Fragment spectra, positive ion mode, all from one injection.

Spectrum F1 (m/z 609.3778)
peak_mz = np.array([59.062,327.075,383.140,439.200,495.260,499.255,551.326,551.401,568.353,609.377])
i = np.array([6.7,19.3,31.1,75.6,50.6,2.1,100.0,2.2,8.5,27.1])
Best ion formula, uncertain: C36H54N2O4P+. This ion alone may not settle the call. Estimated probability 0.81. Retention 5.7 min.
Peak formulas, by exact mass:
- 383.140: C22H24O4P+
- 439.200: C26H32O4P+
- 551.326: C34H48O4P+ (loss of C2H6N2)
- 568.353: C34H51NO4P+ (loss of C2H3N)
- 609.377: C36H54N2O4P+ (precursor)

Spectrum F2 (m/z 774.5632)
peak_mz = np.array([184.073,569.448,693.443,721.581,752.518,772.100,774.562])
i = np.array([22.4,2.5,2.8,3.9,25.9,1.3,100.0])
Ion formula C42H81NO9P+; adduct and structure open. A better scan would help confirm this. Retention 5.6 min.

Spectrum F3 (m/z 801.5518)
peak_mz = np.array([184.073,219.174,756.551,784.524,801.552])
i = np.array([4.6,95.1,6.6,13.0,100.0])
Tentatively Irganox 3114, CC(C)(C)c1cc(Cn2c(=O)n(Cc3cc(C(C)(C)C)c(O)c(C(C)(C)C)c3)c(=O)n(Cc3cc(C(C)(C)C)c(O)c(C(C)(C)C)c3)c2=O)cc(C(C)(C)C)c1O (C48H69N3O6, [M+NH4]+). Estimated probability 0.64. Retention 5.8 min.
Candidates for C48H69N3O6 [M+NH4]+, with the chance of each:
- Irganox 3114, CC(C)(C)c1cc(Cn2c(=O)n(Cc3cc(C(C)(C)C)c(O)c(C(C)(C)C)c3)c(=O)n(Cc3cc(C(C)(C)C)c(O)c(C(C)(C)C)c3)c2=O)cc(C(C)(C)C)c1O: 64%
- not listed: 36%
Peak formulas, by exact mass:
- 184.073: C7H10N3O3+
- 219.174: C15H23O+
- 784.524: C48H70N3O6+ (loss of NH3)
- 801.552: C48H73N4O6+ (precursor)

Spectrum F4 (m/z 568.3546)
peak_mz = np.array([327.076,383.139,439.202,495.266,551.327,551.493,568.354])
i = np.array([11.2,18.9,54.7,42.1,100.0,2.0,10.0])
C34H51NO4P+; most likely C34H47O4P as [M+NH4]+. No structure assigned. Estimated probability 0.90. Retention 5.7 min.
Candidates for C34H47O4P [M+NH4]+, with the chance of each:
- bis(2,4-ditert-butylphenyl) phenyl phosphate, CC(C)(C)c1ccc(OP(=O)(Oc2ccccc2)Oc2ccc(C(C)(C)C)cc2C(C)(C)C)c(C(C)(C)C)c1: 22%
- CC(C)(C)c1ccc(OP(=O)(Oc2ccc(C(C)(C)C)cc2)Oc2ccc(C(C)(C)C)cc2C(C)(C)C)cc1 (in silico): 12%
- not listed: 66%
Peak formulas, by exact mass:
- 327.076: C18H16O4P+
- 383.139: C22H24O4P+
- 439.202: C26H32O4P+
- 495.266: C30H40O4P+ (loss of C4H11N)
- 551.327: C34H48O4P+ (loss of NH3)
- 568.354: C34H51NO4P+ (precursor)

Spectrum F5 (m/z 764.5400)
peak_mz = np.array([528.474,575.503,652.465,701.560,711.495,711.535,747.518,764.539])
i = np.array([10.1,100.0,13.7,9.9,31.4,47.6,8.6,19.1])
C40H79NO10P+; most likely C40H75O10P as [M+NH4]+. No structure assigned. Likely class: Glycerophospholipids. Estimated probability 0.88. Retention 5.5 min.
Peak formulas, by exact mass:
- 575.503: C37H67O4+
- 711.495: C40H72O8P+ (loss of 2 H2O + NH3)
- 747.518: C40H76O10P+ (loss of NH3)
- 764.539: C40H79NO10P+ (precursor)

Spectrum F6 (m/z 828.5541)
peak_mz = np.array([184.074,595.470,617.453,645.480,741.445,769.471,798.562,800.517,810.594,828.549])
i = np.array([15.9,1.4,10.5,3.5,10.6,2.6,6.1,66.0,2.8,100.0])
Best ion formula, uncertain: C48H79NO8P+. Estimated probability 0.70. Retention 5.6 min.
Peak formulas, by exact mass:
- 184.074: C5H15NO4P+
- 741.445: C43H66O8P+ (loss of C5H13N)
- 800.517: C46H75NO8P+ (loss of C2H4)
- 828.549: C48H79NO8P+ (precursor)

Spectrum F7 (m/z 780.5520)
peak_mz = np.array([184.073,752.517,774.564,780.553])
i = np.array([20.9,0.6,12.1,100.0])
C44H79NO8P+; most likely C44H78NO8P as [M+H]+. No structure assigned. Estimated probability 0.81. Retention 5.6 min.
Peak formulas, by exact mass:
- 184.073: C5H15NO4P+
- 780.553: C44H79NO8P+ (precursor)

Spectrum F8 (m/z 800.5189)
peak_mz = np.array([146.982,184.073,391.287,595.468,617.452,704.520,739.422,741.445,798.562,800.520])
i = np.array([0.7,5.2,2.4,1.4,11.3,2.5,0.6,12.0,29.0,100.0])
Best ion formula, uncertain: C44H76NNaO8P+. Retention 5.6 min.

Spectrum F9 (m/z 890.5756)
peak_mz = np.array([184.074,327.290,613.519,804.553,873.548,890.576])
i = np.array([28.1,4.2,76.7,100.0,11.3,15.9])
Best ion formula, uncertain: C46H85NO13P+. Likely class: Glycerophospholipids. Estimated probability 0.88. Retention 5.6 min.
Peak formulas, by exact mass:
- 184.074: C5H15NO4P+
- 327.290: C20H39O3+
- 613.519: C40H69O4+
- 873.548: C46H82O13P+ (loss of NH3)
- 890.576: C46H85NO13P+ (precursor)

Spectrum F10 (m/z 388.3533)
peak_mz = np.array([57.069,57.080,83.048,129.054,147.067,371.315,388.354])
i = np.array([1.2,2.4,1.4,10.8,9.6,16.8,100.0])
Best ion formula, uncertain: C24H47NNaO+. This ion alone may not settle the call. Retention 5.5 min.

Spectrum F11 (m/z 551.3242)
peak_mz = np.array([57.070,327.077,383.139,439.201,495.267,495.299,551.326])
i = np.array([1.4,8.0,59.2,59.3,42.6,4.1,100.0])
Tentatively bis(2,4-ditert-butylphenyl) phenyl phosphate, CC(C)(C)c1ccc(OP(=O)(Oc2ccccc2)Oc2ccc(C(C)(C)C)cc2C(C)(C)C)c(C(C)(C)C)c1 (C34H47O4P, [M+H]+). Likely class: Organic phosphoric acids and derivatives. Estimated probability 0.55. Retention 5.7 min.
Candidates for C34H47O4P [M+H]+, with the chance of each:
- bis(2,4-ditert-butylphenyl) phenyl phosphate, CC(C)(C)c1ccc(OP(=O)(Oc2ccccc2)Oc2ccc(C(C)(C)C)cc2C(C)(C)C)c(C(C)(C)C)c1: 55%
- not listed: 45%
Peak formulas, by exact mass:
- 327.077: C18H16O4P+
- 383.139: C22H24O4P+
- 439.201: C26H32O4P+
- 495.267: C30H40O4P+ (loss of C4H8)
- 495.299: C31H44O3P+ (loss of C3H4O)
- 551.326: C34H48O4P+ (precursor)

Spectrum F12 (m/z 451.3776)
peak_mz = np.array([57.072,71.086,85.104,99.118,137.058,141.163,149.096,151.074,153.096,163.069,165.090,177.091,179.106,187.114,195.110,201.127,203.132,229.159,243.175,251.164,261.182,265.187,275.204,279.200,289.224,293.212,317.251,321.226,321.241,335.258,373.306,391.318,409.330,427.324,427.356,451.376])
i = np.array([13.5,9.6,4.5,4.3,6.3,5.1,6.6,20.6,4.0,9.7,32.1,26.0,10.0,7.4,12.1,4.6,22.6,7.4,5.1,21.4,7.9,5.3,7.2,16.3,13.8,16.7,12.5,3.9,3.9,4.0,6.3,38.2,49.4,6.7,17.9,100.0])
Mass differences fit C3H6 to 409.330. Small ions: 141.163 C10H21+, 99.118 C7H15+, 71.086 C5H11+. Retention 5.6 min.

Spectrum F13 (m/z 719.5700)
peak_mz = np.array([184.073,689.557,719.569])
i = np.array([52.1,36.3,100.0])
C39H80N2O7P+; most likely C39H79N2O7P as [M+H]+. No structure assigned. Estimated probability 0.83. Retention 5.7 min.
Peak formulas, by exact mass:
- 184.073: C5H15NO4P+
- 689.557: C38H78N2O6P+ (loss of CH2O)
- 719.569: C39H80N2O7P+ (precursor)

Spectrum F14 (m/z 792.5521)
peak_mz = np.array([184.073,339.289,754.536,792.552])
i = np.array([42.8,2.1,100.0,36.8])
C45H79NO8P+; most likely C45H78NO8P as [M+H]+. No structure assigned. Estimated probability 0.81. Retention 5.7 min.
Peak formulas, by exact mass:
- 184.073: C5H15NO4P+
- 754.536: C42H77NO8P+ (loss of C3H2)
- 792.552: C45H79NO8P+ (precursor)

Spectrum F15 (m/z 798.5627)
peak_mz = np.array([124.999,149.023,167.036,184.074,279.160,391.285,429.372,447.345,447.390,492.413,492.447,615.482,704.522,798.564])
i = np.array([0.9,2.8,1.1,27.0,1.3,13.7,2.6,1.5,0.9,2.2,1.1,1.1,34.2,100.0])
Tentatively the lipid PC 36:4;O (C44H80NO9P, [M+H]+). Estimated probability 0.67. Retention 5.6 min.
Peak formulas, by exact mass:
- 149.023: C8H5O3+
- 184.074: C5H15NO4P+
- 391.285: C24H39O4+
- 429.372: C29H49O2+
- 447.345: C28H47O4+
- 704.522: C38H75NO8P+ (loss of C6H6O)
- 798.564: C44H81NO9P+ (precursor)

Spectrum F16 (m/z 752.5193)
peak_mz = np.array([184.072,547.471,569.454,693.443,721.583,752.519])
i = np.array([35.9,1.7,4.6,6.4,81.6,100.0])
Best ion formula, uncertain: C40H76NNaO8P+. A better scan would help confirm this. Retention 5.6 min.

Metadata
Organism or sample type: Mus musculus
Preparation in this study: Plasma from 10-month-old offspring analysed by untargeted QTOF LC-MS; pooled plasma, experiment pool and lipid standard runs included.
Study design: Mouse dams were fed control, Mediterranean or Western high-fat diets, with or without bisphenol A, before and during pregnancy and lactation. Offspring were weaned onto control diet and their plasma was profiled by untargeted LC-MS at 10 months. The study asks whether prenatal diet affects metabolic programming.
Material: plasma
Treatment: maternal control diet plus BPA
Time: 10 months
Data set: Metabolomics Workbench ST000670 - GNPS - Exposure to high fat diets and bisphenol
